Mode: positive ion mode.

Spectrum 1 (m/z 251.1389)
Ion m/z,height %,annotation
120.0807,100.0,C8H10N+ (loss of C5H9NO3)
180.1017,81.6,C10H14NO2+ (loss of C3H5NO)
251.1385,10.2,C13H19N2O3+ (precursor)
191.1176,7.4,C11H15N2O+ (loss of C2H4O2)
146.0594,3.9,
121.0652,3.4,
163.0749,3.1,
112.8569,2.5,
94.0651,2.5,
88.0391,2.3,
Interpretation: Tentatively COC(=O)C(Cc1ccccc1)NC(=O)C(C)N or a related isomer (C13H18N2O3, [M+H]+). Confidence 0.63. tR 235 s.
Possible structures for C13H18N2O3 [M+H]+ (probability): COC(=O)C(Cc1ccccc1)NC(=O)C(C)N (0.63); something else (0.37)

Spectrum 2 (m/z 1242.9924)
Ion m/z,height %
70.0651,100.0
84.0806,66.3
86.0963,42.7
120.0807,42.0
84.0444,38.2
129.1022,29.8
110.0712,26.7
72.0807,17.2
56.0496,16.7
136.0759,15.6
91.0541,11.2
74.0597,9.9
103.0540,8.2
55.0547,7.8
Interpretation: Fragments with one fitting formula: 136.0759 C8H10NO+, 129.1022 C6H13N2O+, 120.0807 C8H10N+, 110.0712 C5H8N3+, 103.0540 C8H7+, 91.0541 C7H7+, 86.0963 C5H12N+, 84.0806 C5H10N+, 84.0444 C4H6NO+, 74.0597 C3H8NO+, 72.0807 C4H10N+, 70.0651 C4H8N+, 56.0496 C3H6N+, 55.0547 C4H7+. Commonly read as 136.0759 (tyrosine immonium), 120.0807 (phenylalanine immonium), 110.0712 (histidine immonium), though other structures fit. No formula scored well. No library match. tR 295 s.

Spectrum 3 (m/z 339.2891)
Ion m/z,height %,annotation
339.2887,100.0,C21H39O3+ (precursor)
321.2418,40.5,
69.0699,39.9,C5H9+
95.0853,30.8,C7H11+
81.0698,26.5,C6H9+
191.0007,25.4,
55.0544,23.8,C4H7+
83.0854,22.6,C6H11+
67.0543,17.9,C5H7+
176.9854,17.0,
57.0700,13.8,C4H9+
93.0698,12.7,C7H9+
57.0337,12.5,C3H5O+
159.0116,11.9,
Interpretation: The ion is C21H39O3+. Confidence 1.00. tR 522 s.
Possible structures for C21H38O3 [M+H]+ (probability): Glycidyl oleate, CCCCCCCCC=CCCCCCCCC(=O)OCC1CO1 (0.11); something else (0.89)

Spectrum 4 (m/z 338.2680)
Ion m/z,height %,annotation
275.1999,100.0,C18H27O2+ (loss of C2H9NO)
107.0487,31.2,C7H7O+
55.0546,28.2,C4H7+
293.2116,22.0,C18H29O3+ (loss of C2H7N)
107.0858,18.2,C8H11+
79.0542,15.3,C6H7+
149.0964,14.9,C10H13O+ (loss of C10H23NO2)
119.0855,13.6,C9H11+
67.0543,11.3,C5H7+
91.0625,11.2,
147.1172,11.2,C11H15+ (loss of C9H21NO3)
133.1013,10.5,C10H13+
109.1014,10.2,C8H13+
257.1906,8.5,C18H25O+ (loss of C2H11NO2)
Interpretation: Tentative composition C20H36NO3+. Confidence 0.83. tR 439 s.

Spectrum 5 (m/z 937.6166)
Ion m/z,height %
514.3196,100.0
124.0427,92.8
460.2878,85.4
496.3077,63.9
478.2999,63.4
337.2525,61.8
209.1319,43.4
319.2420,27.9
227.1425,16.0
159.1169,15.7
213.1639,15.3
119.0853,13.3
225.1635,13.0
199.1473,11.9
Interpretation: Fragments with one fitting formula: 159.1169 C12H15+, 119.0853 C9H11+. No formula scored well. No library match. tR 348 s.

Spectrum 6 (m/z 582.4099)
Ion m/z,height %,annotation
130.0498,100.0,C5H8NO3+
483.3224,71.6,C29H43N2O4+ (loss of C2H13NO3)
147.0764,66.5,C5H11N2O3+
501.3298,66.4,C29H45N2O5+ (loss of C2H11NO2)
337.2522,51.4,
84.0442,50.9,C4H6NO+
519.3428,48.3,C29H47N2O6+ (loss of C2H9NO)
129.0655,46.6,C5H9N2O2+
537.3518,40.0,C29H49N2O7+ (loss of C2H7N)
209.1318,29.0,C16H17+
319.2423,26.4,C24H31+
83.0603,18.6,C4H7N2+
101.0709,14.0,C4H9N2O+
157.1011,13.0,C12H13+
Interpretation: Tentative composition C31H56N3O7+. Confidence 0.59. tR 326 s.

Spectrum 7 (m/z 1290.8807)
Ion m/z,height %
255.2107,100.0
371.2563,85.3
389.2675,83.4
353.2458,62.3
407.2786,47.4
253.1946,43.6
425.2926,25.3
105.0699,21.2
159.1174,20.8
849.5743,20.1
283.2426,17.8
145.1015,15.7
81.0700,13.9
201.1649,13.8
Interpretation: Fragments with one fitting formula: 145.1015 C11H13+, 105.0699 C8H9+, 81.0700 C6H9+. No formula scored well. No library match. tR 338 s.

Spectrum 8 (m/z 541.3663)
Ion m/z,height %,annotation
478.2976,100.0,C27H44NO4S+ (loss of C2H9NO)
124.0427,43.2,C3H10NO2S+
337.2518,18.7,C16H37N2O3S+
496.3054,13.2,
460.2858,10.8,C27H42NO3S+ (loss of C2H11NO2)
213.1637,7.2,C16H21+
81.0699,5.2,C6H9+
145.1007,4.5,C11H13+
133.1003,4.2,C10H13+
121.1006,4.2,C9H13+
107.0853,4.1,C8H11+
319.2438,4.0,C21H35S+
511.8499,4.0,
223.1498,3.9,
Interpretation: Tentative composition C29H53N2O5S+. Confidence 0.61. tR 385 s.

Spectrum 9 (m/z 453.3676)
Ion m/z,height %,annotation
354.2784,100.0,C24H36NO+ (loss of C2H13NO3)
372.2885,71.2,C24H38NO2+ (loss of C2H11NO2)
337.2512,46.3,
390.2994,18.8,C24H40NO3+ (loss of C2H9NO)
408.3077,18.4,
100.0756,18.0,C5H10NO+
319.2408,11.7,
209.1335,10.2,
227.1430,10.1,C16H19O+
453.3713,9.9,C26H49N2O4+ (precursor)
383.2041,9.3,
227.1785,9.2,C17H23+
383.1610,8.7,
199.1481,8.1,C15H19+
Interpretation: Likely formula C26H45NO4 ([M+NH4]+, ion C26H49N2O4+). Likely class: Steroids and steroid derivatives. Confidence 0.88. tR 344 s.
Possible structures for C26H45NO4 [M+NH4]+ (probability): CC(CCC(=O)N(C)C)C1CCC2C3C(O)CC4CC(O)CCC4(C)C3CC(O)C12C (in silico) (0.16); CCNC(=O)CCC(C)C1CCC2C3C(O)CC4CC(O)CCC4(C)C3CC(O)C12C (0.09); something else (0.75)

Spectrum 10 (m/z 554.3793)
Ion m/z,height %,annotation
483.3209,100.0,C29H43N2O4+ (loss of H9NO3)
130.0497,80.9,C5H8NO3+
501.3307,78.0,C29H45N2O5+ (loss of 2 H2O + NH3)
147.0763,59.8,C5H11N2O3+
519.3420,56.2,C29H47N2O6+ (loss of H2O + NH3)
337.2523,53.7,
84.0443,50.3,C4H6NO+
129.0653,34.7,C5H9N2O2+
537.3568,30.3,
319.2420,24.9,
209.1318,21.5,C16H17+
83.0602,14.8,C4H7N2+
295.2057,14.4,C21H27O+
227.1430,14.0,C16H19O+
Interpretation: [M+NH4]+ of C29H48N2O7; best candidate, uncertain: Gln-CA, CC(CCC(=O)NC(CCC(N)=O)C(=O)O)C1CCC2C3C(O)CC4CC(O)CCC4(C)C3CC(O)C12C. Confidence 0.63. tR 327 s.
Possible structures for C29H48N2O7 [M+NH4]+ (probability): Gln-CA, CC(CCC(=O)NC(CCC(N)=O)C(=O)O)C1CCC2C3C(O)CC4CC(O)CCC4(C)C3CC(O)C12C (0.63); something else (0.37)

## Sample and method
Source: Mus musculus
MS platform: Q Exactive
Sample metadata: genotype: Baat knockout; extract: 70% methanol; material: ileum
Project: BAAT knockout mouse metabolome
